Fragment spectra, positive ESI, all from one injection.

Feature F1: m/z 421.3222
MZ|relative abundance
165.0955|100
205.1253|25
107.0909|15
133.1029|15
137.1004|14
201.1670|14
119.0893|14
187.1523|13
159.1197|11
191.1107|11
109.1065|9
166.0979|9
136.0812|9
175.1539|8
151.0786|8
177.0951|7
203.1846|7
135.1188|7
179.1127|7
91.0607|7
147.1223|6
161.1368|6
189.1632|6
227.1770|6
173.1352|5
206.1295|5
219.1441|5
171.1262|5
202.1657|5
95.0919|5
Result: Not annotated. RT = 461 s

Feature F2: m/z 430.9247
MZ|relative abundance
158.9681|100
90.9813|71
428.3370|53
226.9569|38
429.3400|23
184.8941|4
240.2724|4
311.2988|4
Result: Reads as inorganic or metal-containing ion. RT = 732 s

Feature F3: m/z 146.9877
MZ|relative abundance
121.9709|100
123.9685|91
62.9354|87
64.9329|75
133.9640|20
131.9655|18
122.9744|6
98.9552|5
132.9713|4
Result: Reads as inorganic or metal-containing ion. RT = 565 s

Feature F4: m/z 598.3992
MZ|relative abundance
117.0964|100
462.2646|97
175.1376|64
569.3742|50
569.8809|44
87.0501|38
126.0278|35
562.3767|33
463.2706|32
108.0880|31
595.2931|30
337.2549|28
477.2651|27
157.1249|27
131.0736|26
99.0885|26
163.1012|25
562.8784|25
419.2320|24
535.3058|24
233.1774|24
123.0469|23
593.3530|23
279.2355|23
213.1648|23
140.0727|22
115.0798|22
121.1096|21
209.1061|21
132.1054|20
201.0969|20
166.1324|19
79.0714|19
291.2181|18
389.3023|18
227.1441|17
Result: Precursor loses 2 H2O to 562.3767. RT = 454 s

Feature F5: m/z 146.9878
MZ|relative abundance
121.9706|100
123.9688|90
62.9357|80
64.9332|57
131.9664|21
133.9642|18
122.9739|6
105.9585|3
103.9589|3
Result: Reads as inorganic or metal-containing ion. RT = 722 s

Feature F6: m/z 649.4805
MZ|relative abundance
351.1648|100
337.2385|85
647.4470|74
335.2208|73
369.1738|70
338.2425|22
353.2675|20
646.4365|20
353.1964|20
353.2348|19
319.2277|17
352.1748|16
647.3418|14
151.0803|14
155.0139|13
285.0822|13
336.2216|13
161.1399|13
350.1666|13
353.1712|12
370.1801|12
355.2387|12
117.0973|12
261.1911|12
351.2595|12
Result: Best ion formula, uncertain: C40H66NaO5+. This ion alone may not settle the call. RT = 429 s

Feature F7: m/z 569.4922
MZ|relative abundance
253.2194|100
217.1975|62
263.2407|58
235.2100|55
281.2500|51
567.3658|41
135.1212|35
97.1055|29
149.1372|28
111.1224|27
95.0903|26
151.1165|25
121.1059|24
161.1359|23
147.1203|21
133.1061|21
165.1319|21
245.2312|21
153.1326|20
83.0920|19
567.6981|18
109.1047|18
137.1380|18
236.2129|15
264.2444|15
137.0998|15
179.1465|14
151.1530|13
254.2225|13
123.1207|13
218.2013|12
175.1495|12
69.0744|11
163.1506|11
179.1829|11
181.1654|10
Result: Not annotated. RT = 503 s

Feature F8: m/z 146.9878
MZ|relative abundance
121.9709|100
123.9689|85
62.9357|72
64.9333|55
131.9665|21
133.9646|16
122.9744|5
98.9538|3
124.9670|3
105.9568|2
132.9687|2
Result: Reads as inorganic or metal-containing ion. RT = 657 s

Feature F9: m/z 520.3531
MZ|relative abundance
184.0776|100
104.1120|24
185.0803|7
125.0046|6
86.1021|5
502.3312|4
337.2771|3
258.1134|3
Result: Candidate ion formulas, none certain: C30H51NO4P+ 0.63. The first would be C30H50NO4P as [M+H]+. RT = 390 s

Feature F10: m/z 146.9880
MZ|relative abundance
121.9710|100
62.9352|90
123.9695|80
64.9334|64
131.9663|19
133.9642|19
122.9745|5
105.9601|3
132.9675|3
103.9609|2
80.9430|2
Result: Reads as inorganic or metal-containing ion. RT = 689 s

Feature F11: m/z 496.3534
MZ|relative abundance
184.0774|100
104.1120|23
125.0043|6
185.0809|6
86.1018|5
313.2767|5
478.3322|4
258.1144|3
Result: Candidate ion formulas, none certain: C28H51NO4P+ 0.62. The first would be C28H50NO4P as [M+H]+. RT = 402 s

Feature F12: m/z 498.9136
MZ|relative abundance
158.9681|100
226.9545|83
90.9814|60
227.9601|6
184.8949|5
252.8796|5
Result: Reads as inorganic or metal-containing ion. RT = 733 s

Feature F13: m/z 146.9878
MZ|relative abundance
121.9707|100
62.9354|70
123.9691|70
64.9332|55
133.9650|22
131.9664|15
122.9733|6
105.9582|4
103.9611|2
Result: Reads as inorganic or metal-containing ion. RT = 596 s

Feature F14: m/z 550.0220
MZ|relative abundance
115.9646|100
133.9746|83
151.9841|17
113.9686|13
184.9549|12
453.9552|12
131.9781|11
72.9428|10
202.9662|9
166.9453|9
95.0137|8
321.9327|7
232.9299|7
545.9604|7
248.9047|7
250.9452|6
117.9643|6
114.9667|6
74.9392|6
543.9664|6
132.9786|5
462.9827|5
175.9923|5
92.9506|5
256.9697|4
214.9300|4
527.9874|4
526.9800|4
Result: Reads as inorganic or metal-containing ion. RT = 746 s

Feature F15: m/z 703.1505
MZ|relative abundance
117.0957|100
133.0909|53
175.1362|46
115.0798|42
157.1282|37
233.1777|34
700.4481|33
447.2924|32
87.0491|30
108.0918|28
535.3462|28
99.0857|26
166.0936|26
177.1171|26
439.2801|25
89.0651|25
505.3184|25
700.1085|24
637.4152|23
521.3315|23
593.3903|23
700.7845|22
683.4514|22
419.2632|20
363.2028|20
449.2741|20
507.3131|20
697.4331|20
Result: Reads as siloxane background ion. This scan alone may not settle the call. RT = 569 s

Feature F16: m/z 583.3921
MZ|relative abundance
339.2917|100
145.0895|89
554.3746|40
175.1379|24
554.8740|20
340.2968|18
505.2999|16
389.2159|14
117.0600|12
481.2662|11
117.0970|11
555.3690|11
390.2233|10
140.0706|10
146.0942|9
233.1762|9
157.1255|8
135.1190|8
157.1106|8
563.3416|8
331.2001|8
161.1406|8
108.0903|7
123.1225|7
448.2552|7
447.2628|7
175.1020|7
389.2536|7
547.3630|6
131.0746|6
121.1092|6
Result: No annotation. RT = 474 s

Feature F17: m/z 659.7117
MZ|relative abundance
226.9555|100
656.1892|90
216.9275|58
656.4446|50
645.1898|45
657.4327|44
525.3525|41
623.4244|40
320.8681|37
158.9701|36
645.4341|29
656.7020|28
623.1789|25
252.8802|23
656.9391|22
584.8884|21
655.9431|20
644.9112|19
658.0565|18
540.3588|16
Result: Reads as inorganic or metal-containing ion. This scan alone may not settle the call. RT = 730 s

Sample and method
Species: Mus musculus
Instrument: impact
Sample metadata: infection phase: post; material: feces; time: day 28 post-infection; treatment: uninfected control; health: healthy; method: LC-MS C18 positive ESI, maXis Impact; extract: 50% methanol; latitude and longitude as deposited: 32.84 N, 117.26 W
